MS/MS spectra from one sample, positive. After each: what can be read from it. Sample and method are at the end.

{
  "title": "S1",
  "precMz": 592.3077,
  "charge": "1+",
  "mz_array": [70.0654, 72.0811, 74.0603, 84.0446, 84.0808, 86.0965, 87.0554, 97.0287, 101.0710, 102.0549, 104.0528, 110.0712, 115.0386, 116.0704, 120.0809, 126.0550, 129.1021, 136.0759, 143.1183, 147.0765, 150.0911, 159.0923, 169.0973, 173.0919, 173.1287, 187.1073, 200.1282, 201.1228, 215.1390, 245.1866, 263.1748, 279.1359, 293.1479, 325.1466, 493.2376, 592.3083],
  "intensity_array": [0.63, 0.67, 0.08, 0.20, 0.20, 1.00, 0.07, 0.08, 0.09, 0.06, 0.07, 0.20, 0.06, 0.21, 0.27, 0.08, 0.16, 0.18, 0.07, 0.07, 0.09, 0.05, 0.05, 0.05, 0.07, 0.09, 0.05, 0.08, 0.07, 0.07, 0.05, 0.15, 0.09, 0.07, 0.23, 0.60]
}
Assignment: Likely formula C25H43N7O8 ([M+Na]+, ion C25H43N7NaO8+). This ion alone may not settle the call. Estimated probability 0.75. Eluted at 108 s.
Peak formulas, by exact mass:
592.3083 C25H43N7NaO8+ precursor
263.1748 C15H23N2O2+
215.1390 C10H19N2O3+
201.1228 C9H17N2O3+
200.1282 C10H18NO3+
187.1073 C8H15N2O3+
173.1287 C8H17N2O2+
173.0919 C7H13N2O3+
169.0973 C8H13N2O2+
159.0923 C10H11N2+
150.0911 C9H12NO+
147.0765 C5H11N2O3+
143.1183 C7H15N2O+
136.0759 C8H10NO+
129.1021 C6H13N2O+
126.0550 C6H8NO2+
116.0704 C5H10NO2+
115.0386 C5H7O3+
110.0712 C5H8N3+
102.0549 C4H8NO2+
101.0710 C4H9N2O+
97.0287 C5H5O2+
87.0554 C3H7N2O+
86.0965 C5H12N+
84.0808 C5H10N+
84.0446 C4H6NO+
74.0603 C3H8NO+
72.0811 C4H10N+
70.0654 C4H8N+

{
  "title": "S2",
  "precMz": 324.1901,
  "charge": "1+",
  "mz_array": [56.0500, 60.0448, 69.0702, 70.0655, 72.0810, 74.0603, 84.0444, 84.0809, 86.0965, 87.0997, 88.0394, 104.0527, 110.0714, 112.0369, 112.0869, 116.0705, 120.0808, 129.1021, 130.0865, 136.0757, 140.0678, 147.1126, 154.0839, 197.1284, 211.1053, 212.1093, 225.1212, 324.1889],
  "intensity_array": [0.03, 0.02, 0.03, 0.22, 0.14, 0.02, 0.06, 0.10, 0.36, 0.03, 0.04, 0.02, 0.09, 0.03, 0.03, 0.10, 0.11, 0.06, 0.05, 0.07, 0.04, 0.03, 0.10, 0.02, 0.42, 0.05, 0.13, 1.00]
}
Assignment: Likely formula C14H27N3O4 ([M+Na]+, ion C14H27N3NaO4+). Estimated probability 0.79. Eluted at 108 s.
Peak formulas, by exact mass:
324.1889 C14H27N3NaO4+ precursor
225.1212 C9H18N2NaO3+ loss of C5H9NO
211.1053 C8H16N2NaO3+
197.1284 C10H17N2O2+
154.0839 C6H13NNaO2+
147.1126 C6H15N2O2+
140.0678 C5H11NNaO2+
136.0757 C8H10NO+
130.0865 C6H12NO2+
129.1021 C6H13N2O+
116.0705 C5H10NO2+
112.0869 C5H10N3+
112.0369 C3H7NNaO2+
110.0714 C5H8N3+
88.0394 C3H6NO2+
86.0965 C5H12N+
84.0809 C5H10N+
84.0444 C4H6NO+
74.0603 C3H8NO+
72.0810 C4H10N+
70.0655 C4H8N+
69.0702 C5H9+
60.0448 C2H6NO+
56.0500 C3H6N+

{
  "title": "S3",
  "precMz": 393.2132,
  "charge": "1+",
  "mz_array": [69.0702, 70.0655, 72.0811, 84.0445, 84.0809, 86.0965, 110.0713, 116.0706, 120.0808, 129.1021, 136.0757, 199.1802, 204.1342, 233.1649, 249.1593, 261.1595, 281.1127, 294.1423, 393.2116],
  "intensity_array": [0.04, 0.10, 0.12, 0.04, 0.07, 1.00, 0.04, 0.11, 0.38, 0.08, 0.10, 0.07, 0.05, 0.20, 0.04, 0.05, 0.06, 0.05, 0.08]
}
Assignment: [M+H]+ of C19H28N4O5; a weak lead is Leu-Phe-Asn, CC(C)CC(N)C(=O)NC(Cc1ccccc1)C(=O)NC(CC(N)=O)C(=O)O or something close to it. Likely class: Polypeptides. Estimated probability 0.51. Eluted at 108 s.
Peak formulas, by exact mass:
393.2116 C19H29N4O5+ precursor
281.1127 C13H17N2O5+
261.1595 C15H21N2O2+
249.1593 C14H21N2O2+
233.1649 C14H21N2O+
204.1342 C8H18N3O3+
199.1802 C11H23N2O+
136.0757 C8H10NO+
129.1021 C6H13N2O+
116.0706 C5H10NO2+
110.0713 C5H8N3+
86.0965 C5H12N+
84.0809 C5H10N+
84.0445 C4H6NO+
72.0811 C4H10N+
70.0655 C4H8N+
69.0702 C5H9+

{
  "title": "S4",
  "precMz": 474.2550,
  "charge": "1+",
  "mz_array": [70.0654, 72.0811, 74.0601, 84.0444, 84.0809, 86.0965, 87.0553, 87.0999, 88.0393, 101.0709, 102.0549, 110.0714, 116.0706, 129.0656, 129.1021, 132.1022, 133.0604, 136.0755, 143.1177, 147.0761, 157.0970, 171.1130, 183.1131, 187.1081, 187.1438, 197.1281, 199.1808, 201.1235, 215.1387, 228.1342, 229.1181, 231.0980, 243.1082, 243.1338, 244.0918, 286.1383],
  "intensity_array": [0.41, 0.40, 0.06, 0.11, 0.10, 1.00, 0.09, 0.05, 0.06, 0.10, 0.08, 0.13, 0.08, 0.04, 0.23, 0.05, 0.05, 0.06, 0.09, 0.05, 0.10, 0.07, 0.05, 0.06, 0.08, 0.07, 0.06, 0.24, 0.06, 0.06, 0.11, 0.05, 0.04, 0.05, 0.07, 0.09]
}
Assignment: Likely formula C20H35N5O8 ([M+H]+, ion C20H36N5O8+). A better scan would help confirm this. Estimated probability 0.90. Eluted at 109 s.
Peak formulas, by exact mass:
286.1383 C12H20N3O5+
244.0918 C9H14N3O5+
243.1338 C11H19N2O4+
231.0980 C9H15N2O5+
229.1181 C10H17N2O4+
228.1342 C10H18N3O3+
215.1387 C10H19N2O3+
201.1235 C9H17N2O3+
199.1808 C11H23N2O+
197.1281 C10H17N2O2+
187.1438 C9H19N2O2+
187.1081 C8H15N2O3+
183.1131 C9H15N2O2+
171.1130 C8H15N2O2+
157.0970 C7H13N2O2+
147.0761 C5H11N2O3+
143.1177 C7H15N2O+
136.0755 C8H10NO+
133.0604 C4H9N2O3+
132.1022 C6H14NO2+
129.1021 C6H13N2O+
129.0656 C5H9N2O2+
116.0706 C5H10NO2+
110.0714 C5H8N3+
102.0549 C4H8NO2+
101.0709 C4H9N2O+
88.0393 C3H6NO2+
87.0553 C3H7N2O+
86.0965 C5H12N+
84.0809 C5H10N+
84.0444 C4H6NO+
74.0601 C3H8NO+
72.0811 C4H10N+
70.0654 C4H8N+

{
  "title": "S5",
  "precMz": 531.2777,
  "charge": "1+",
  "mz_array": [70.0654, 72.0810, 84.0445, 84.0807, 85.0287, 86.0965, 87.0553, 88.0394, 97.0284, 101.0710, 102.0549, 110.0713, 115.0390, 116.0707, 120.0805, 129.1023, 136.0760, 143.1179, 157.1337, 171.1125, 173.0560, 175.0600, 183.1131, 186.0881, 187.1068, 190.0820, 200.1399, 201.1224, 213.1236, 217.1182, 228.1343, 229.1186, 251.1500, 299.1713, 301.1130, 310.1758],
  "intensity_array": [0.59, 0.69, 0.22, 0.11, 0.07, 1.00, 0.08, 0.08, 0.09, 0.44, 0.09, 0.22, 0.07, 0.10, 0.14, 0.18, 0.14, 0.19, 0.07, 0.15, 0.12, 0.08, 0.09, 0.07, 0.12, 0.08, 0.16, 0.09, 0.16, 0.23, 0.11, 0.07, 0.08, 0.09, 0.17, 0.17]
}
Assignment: Likely formula C22H38N6O9 ([M+H]+, ion C22H39N6O9+). A better scan would help confirm this. Estimated probability 0.89. Eluted at 109 s.
Peak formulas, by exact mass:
310.1758 C15H24N3O4+
301.1130 C11H17N4O6+
228.1343 C10H18N3O3+
213.1236 C10H17N2O3+
201.1224 C9H17N2O3+
200.1399 C9H18N3O2+
190.0820 C6H12N3O4+
187.1068 C8H15N2O3+
186.0881 C7H12N3O3+
183.1131 C9H15N2O2+
175.0600 C7H11O5+
171.1125 C8H15N2O2+
157.1337 C8H17N2O+
143.1179 C7H15N2O+
136.0760 C8H10NO+
129.1023 C6H13N2O+
116.0707 C5H10NO2+
115.0390 C5H7O3+
110.0713 C5H8N3+
102.0549 C4H8NO2+
101.0710 C4H9N2O+
97.0284 C5H5O2+
88.0394 C3H6NO2+
87.0553 C3H7N2O+
86.0965 C5H12N+
85.0287 C4H5O2+
84.0807 C5H10N+
84.0445 C4H6NO+
72.0810 C4H10N+
70.0654 C4H8N+

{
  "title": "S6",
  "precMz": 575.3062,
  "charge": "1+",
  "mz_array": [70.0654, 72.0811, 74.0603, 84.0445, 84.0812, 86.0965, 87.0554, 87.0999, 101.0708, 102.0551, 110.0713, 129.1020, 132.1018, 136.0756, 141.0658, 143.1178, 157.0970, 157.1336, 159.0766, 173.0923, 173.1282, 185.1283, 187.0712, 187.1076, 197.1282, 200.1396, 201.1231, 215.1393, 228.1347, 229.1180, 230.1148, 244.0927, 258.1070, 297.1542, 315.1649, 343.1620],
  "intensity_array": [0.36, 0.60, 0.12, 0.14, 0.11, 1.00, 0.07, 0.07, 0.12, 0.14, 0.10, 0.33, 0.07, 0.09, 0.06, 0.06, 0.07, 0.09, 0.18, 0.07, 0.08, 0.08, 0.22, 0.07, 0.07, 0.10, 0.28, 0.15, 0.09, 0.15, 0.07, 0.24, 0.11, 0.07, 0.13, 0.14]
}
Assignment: Likely formula C24H42N6O10 ([M+H]+, ion C24H43N6O10+). A better scan would help confirm this. Estimated probability 0.77. Eluted at 109 s.
Peak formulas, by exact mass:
244.0927 C9H14N3O5+
229.1180 C10H17N2O4+
228.1347 C10H18N3O3+
215.1393 C10H19N2O3+
201.1231 C9H17N2O3+
200.1396 C9H18N3O2+
197.1282 C10H17N2O2+
187.1076 C8H15N2O3+
187.0712 C7H11N2O4+
185.1283 C9H17N2O2+
173.1282 C8H17N2O2+
173.0923 C7H13N2O3+
159.0766 C6H11N2O3+
157.1336 C8H17N2O+
157.0970 C7H13N2O2+
143.1178 C7H15N2O+
141.0658 C6H9N2O2+
136.0756 C8H10NO+
132.1018 C6H14NO2+
129.1020 C6H13N2O+
110.0713 C5H8N3+
102.0551 C4H8NO2+
101.0708 C4H9N2O+
87.0554 C3H7N2O+
86.0965 C5H12N+
84.0812 C5H10N+
84.0445 C4H6NO+
74.0603 C3H8NO+
72.0811 C4H10N+
70.0654 C4H8N+

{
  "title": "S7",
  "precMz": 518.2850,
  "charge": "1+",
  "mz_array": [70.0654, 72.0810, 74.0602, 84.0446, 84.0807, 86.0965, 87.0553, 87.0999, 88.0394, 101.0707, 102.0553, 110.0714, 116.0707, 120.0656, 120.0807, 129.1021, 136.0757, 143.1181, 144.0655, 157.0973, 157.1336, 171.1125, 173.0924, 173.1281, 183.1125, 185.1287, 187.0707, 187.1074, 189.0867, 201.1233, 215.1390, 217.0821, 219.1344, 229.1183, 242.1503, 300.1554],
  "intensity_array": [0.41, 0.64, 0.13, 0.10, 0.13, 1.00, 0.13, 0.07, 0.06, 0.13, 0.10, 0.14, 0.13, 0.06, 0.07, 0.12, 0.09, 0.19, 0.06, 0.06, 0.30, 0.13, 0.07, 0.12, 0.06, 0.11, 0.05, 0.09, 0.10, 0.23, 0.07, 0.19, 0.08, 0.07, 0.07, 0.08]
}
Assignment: Best ion formula, uncertain: C22H40N5O9+. A better scan would help confirm this. Estimated probability 0.78. Eluted at 109 s.
Peak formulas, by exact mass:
300.1554 C13H22N3O5+
242.1503 C11H20N3O3+
229.1183 C10H17N2O4+
219.1344 C9H19N2O4+
217.0821 C8H13N2O5+
215.1390 C10H19N2O3+
201.1233 C9H17N2O3+
189.0867 C7H13N2O4+
187.1074 C8H15N2O3+
187.0707 C7H11N2O4+
185.1287 C9H17N2O2+
183.1125 C9H15N2O2+
173.1281 C8H17N2O2+
173.0924 C7H13N2O3+
171.1125 C8H15N2O2+
157.1336 C8H17N2O+
157.0973 C7H13N2O2+
144.0655 C6H10NO3+
143.1181 C7H15N2O+
136.0757 C8H10NO+
129.1021 C6H13N2O+
116.0707 C5H10NO2+
110.0714 C5H8N3+
102.0553 C4H8NO2+
101.0707 C4H9N2O+
88.0394 C3H6NO2+
87.0553 C3H7N2O+
86.0965 C5H12N+
84.0807 C5H10N+
84.0446 C4H6NO+
74.0602 C3H8NO+
72.0810 C4H10N+
70.0654 C4H8N+

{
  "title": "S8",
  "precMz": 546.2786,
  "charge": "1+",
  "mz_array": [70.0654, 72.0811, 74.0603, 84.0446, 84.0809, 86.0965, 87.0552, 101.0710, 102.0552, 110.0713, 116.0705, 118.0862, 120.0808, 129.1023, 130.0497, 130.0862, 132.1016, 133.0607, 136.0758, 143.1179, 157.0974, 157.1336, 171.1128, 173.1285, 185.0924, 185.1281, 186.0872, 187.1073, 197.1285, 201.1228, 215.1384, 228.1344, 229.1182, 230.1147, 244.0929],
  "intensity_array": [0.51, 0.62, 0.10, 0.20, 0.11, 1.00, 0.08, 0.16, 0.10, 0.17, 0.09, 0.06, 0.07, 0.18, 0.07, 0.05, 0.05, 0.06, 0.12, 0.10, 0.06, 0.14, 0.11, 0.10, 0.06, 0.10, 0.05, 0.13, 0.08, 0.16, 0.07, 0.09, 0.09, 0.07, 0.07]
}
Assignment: Best ion formula, uncertain: C23H40N5O10+. A better scan would help confirm this. Estimated probability 0.76. Eluted at 110 s.
Peak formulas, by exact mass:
244.0929 C9H14N3O5+
229.1182 C10H17N2O4+
228.1344 C10H18N3O3+
215.1384 C10H19N2O3+
201.1228 C9H17N2O3+
197.1285 C10H17N2O2+
187.1073 C8H15N2O3+
186.0872 C7H12N3O3+
185.1281 C9H17N2O2+
185.0924 C8H13N2O3+
173.1285 C8H17N2O2+
171.1128 C8H15N2O2+
157.1336 C8H17N2O+
157.0974 C7H13N2O2+
143.1179 C7H15N2O+
136.0758 C8H10NO+
133.0607 C4H9N2O3+
132.1016 C6H14NO2+
130.0862 C6H12NO2+
130.0497 C5H8NO3+
129.1023 C6H13N2O+
118.0862 C5H12NO2+
116.0705 C5H10NO2+
110.0713 C5H8N3+
102.0552 C4H8NO2+
101.0710 C4H9N2O+
87.0552 C3H7N2O+
86.0965 C5H12N+
84.0809 C5H10N+
84.0446 C4H6NO+
74.0603 C3H8NO+
72.0811 C4H10N+
70.0654 C4H8N+

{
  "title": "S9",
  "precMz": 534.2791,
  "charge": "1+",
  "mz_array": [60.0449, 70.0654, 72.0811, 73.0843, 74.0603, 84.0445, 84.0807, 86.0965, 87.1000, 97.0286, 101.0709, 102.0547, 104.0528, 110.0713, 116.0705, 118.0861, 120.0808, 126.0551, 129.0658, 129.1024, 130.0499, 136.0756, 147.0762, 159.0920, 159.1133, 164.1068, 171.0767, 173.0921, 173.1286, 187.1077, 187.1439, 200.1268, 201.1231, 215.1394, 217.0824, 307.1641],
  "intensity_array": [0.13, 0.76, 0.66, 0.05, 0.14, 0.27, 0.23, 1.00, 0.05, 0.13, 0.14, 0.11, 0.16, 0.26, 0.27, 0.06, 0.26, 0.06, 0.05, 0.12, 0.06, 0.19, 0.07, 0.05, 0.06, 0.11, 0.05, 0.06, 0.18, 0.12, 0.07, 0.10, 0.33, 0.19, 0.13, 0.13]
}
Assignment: Likely formula C22H39N5O10 ([M+H]+, ion C22H40N5O10+). Estimated probability 0.82. Eluted at 110 s.
Peak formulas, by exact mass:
307.1641 C16H23N2O4+
217.0824 C8H13N2O5+
215.1394 C10H19N2O3+
201.1231 C9H17N2O3+
187.1439 C9H19N2O2+
187.1077 C8H15N2O3+
173.1286 C8H17N2O2+
173.0921 C7H13N2O3+
171.0767 C7H11N2O3+
164.1068 C10H14NO+
159.1133 C7H15N2O2+
159.0920 C10H11N2+
147.0762 C5H11N2O3+
136.0756 C8H10NO+
130.0499 C5H8NO3+
129.1024 C6H13N2O+
129.0658 C5H9N2O2+
126.0551 C6H8NO2+
118.0861 C5H12NO2+
116.0705 C5H10NO2+
110.0713 C5H8N3+
102.0547 C4H8NO2+
101.0709 C4H9N2O+
97.0286 C5H5O2+
86.0965 C5H12N+
84.0807 C5H10N+
84.0445 C4H6NO+
74.0603 C3H8NO+
72.0811 C4H10N+
70.0654 C4H8N+
60.0449 C2H6NO+

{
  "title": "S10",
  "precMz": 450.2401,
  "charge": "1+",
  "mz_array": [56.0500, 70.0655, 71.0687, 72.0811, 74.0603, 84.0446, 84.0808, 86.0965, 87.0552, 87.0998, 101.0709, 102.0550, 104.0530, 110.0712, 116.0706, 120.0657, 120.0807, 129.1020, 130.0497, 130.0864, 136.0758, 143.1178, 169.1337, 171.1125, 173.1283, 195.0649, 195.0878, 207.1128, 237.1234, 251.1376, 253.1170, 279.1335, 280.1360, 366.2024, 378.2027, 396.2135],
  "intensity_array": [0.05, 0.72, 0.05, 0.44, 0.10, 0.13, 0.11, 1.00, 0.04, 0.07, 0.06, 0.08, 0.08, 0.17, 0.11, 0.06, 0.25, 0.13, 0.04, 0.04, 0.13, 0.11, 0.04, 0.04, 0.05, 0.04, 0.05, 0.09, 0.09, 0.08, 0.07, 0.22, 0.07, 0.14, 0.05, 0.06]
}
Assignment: Best ion formula, uncertain: C22H33N4O6+. What was isolated is the M+1 isotope of that ion. Estimated probability 0.65. Eluted at 110 s.

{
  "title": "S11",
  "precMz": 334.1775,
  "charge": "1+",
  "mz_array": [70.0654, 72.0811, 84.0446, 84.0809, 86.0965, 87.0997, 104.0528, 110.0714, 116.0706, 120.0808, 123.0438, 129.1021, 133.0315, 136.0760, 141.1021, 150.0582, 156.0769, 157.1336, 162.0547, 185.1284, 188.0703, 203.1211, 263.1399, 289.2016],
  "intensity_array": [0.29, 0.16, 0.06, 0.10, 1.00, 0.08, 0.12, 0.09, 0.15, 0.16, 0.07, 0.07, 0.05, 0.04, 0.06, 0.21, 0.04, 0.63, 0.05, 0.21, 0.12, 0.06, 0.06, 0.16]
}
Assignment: [M+H]+ of C14H27N3O4S; a weak lead is Ala-Leu-Met, CSCCC(NC(=O)C(CC(C)C)NC(=O)C(C)N)C(=O)O or something close to it. Estimated probability 0.51. Eluted at 111 s.
Candidates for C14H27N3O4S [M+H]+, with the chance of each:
Ala-Leu-Met, CSCCC(NC(=O)C(CC(C)C)NC(=O)C(C)N)C(=O)O (20%)
Ala-Ile-Met, CCC(C)C(NC(=O)C(C)N)C(=O)NC(CCSC)C(=O)O (12%)
something else (68%)
Peak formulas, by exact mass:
203.1211 C9H19N2OS+
185.1284 C9H17N2O2+
162.0547 C9H8NO2+
157.1336 C8H17N2O+
156.0769 C6H10N3O2+
150.0582 C5H12NO2S+
141.1021 C7H13N2O+
136.0760 C8H10NO+
133.0315 C5H9O2S+
129.1021 C6H13N2O+
123.0438 C7H7O2+
116.0706 C5H10NO2+
110.0714 C5H8N3+
104.0528 C4H10NS+
86.0965 C5H12N+
84.0809 C5H10N+
84.0446 C4H6NO+
72.0811 C4H10N+
70.0654 C4H8N+

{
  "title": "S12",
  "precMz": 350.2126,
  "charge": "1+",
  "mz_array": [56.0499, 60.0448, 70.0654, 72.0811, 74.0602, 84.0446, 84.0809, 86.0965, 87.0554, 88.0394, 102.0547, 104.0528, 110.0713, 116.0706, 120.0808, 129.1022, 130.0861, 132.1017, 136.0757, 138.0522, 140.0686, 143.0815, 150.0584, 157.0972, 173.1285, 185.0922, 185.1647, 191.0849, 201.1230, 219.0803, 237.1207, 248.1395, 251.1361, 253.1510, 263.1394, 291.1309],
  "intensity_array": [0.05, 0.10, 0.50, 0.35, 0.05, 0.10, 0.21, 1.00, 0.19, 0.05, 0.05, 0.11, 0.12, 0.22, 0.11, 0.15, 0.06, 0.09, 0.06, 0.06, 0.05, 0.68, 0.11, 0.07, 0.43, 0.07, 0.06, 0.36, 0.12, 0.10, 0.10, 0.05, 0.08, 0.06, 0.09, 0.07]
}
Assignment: Low-mass fragments fit 143.0815 C6H11N2O2+, 116.0706 C5H10NO2+, 88.0394 C3H6NO2+, 87.0554 C3H7N2O+, 86.0965 C5H12N+, 84.0809 C5H10N+, 84.0446 C4H6NO+, 72.0811 C4H10N+, 70.0654 C4H8N+, 60.0448 C2H6NO+, 56.0499 C3H6N+. Often a marker: 86.0965 (leucine or isoleucine immonium), 84.0809 (lysine or pipecolate immonium), 70.0654 (proline immonium); isomers are possible. Eluted at 111 s.

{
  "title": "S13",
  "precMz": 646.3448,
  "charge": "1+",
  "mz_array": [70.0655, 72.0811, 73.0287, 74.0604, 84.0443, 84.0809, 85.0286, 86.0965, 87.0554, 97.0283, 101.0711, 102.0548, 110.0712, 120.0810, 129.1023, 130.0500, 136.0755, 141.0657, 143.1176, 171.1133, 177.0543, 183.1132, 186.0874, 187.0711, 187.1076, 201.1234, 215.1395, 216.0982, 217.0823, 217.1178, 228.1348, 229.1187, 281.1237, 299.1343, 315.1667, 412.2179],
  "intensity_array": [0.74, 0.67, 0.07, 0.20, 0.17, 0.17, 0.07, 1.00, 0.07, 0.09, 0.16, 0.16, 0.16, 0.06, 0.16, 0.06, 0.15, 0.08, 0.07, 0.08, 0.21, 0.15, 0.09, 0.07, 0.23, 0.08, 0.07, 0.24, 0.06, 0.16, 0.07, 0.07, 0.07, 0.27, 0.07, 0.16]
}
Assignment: Low-mass fragments fit 141.0657 C6H9N2O2+, 130.0500 C5H8NO3+, 102.0548 C4H8NO2+, 101.0711 C4H9N2O+, 87.0554 C3H7N2O+, 86.0965 C5H12N+, 85.0286 C4H5O2+, 84.0809 C5H10N+, 84.0443 C4H6NO+, 74.0604 C3H8NO+, 73.0287 C3H5O2+, 72.0811 C4H10N+, 70.0655 C4H8N+. Often a marker: 86.0965 (leucine or isoleucine immonium), 84.0809 (lysine or pipecolate immonium), 84.0443 (glutamate or glutamine fragment); isomers are possible. Eluted at 112 s.

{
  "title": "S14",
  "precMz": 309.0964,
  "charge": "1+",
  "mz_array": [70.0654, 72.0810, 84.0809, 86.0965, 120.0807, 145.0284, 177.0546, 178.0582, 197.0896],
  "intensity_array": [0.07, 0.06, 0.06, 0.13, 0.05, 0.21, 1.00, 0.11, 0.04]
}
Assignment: Losses from the precursor: C5H8O4 to 177.0546. Low-mass fragments fit 86.0965 C5H12N+, 84.0809 C5H10N+, 72.0810 C4H10N+, 70.0654 C4H8N+. Eluted at 112 s.

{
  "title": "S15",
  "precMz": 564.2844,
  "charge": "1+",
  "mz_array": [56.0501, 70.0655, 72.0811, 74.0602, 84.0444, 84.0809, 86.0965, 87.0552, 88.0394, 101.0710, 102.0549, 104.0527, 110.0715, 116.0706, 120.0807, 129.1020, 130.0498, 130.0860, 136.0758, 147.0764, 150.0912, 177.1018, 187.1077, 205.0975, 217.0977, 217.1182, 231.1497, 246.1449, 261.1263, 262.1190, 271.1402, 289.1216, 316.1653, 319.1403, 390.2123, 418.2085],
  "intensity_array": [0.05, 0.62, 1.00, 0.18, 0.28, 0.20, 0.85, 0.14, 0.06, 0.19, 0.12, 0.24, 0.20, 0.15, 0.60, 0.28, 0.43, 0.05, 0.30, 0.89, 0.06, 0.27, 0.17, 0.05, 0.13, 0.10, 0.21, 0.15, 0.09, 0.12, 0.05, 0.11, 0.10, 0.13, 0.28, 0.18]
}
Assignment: Best ion formula, uncertain: C23H42N5O11+. This ion alone may not settle the call. Estimated probability 0.54. Eluted at 112 s.
Peak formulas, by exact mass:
390.2123 C18H32NO8+
319.1403 C14H23O8+
289.1216 C20H17O2+
262.1190 C13H16N3O3+
261.1263 C19H17O+
246.1449 C10H20N3O4+
231.1497 C14H19N2O+
217.1182 C9H17N2O4+
217.0977 C12H13N2O2+
205.0975 C11H13N2O2+
187.1077 C8H15N2O3+
177.1018 C10H13N2O+
150.0912 C9H12NO+
147.0764 C5H11N2O3+
136.0758 C8H10NO+
130.0860 C6H12NO2+
130.0498 C5H8NO3+
129.1020 C6H13N2O+
116.0706 C5H10NO2+
110.0715 C5H8N3+
102.0549 C4H8NO2+
101.0710 C4H9N2O+
88.0394 C3H6NO2+
87.0552 C3H7N2O+
86.0965 C5H12N+
84.0809 C5H10N+
84.0444 C4H6NO+
74.0602 C3H8NO+
72.0811 C4H10N+
70.0655 C4H8N+
56.0501 C3H6N+

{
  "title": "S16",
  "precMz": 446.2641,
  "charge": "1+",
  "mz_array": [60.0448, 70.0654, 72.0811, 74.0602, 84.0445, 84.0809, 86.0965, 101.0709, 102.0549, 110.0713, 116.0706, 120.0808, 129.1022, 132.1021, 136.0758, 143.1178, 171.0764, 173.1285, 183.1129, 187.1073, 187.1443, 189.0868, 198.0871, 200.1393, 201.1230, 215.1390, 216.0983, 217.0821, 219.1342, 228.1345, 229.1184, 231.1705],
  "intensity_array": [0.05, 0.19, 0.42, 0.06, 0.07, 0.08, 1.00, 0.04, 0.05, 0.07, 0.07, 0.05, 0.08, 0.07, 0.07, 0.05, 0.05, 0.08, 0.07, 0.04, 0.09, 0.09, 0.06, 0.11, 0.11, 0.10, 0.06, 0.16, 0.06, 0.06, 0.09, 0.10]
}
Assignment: Best ion formula, uncertain: C19H36N5O7+. Estimated probability 0.84. Eluted at 112 s.
Peak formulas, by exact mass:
231.1705 C11H23N2O3+
229.1184 C10H17N2O4+
228.1345 C10H18N3O3+
219.1342 C9H19N2O4+
217.0821 C8H13N2O5+
216.0983 C8H14N3O4+
215.1390 C10H19N2O3+
201.1230 C9H17N2O3+
200.1393 C9H18N3O2+
198.0871 C8H12N3O3+
189.0868 C7H13N2O4+
187.1443 C9H19N2O2+
187.1073 C8H15N2O3+
183.1129 C9H15N2O2+
173.1285 C8H17N2O2+
171.0764 C7H11N2O3+
143.1178 C7H15N2O+
136.0758 C8H10NO+
132.1021 C6H14NO2+
129.1022 C6H13N2O+
116.0706 C5H10NO2+
110.0713 C5H8N3+
102.0549 C4H8NO2+
101.0709 C4H9N2O+
86.0965 C5H12N+
84.0809 C5H10N+
84.0445 C4H6NO+
74.0602 C3H8NO+
72.0811 C4H10N+
70.0654 C4H8N+
60.0448 C2H6NO+

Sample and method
Source: Mus musculus
Acquired on: Q Exactive
This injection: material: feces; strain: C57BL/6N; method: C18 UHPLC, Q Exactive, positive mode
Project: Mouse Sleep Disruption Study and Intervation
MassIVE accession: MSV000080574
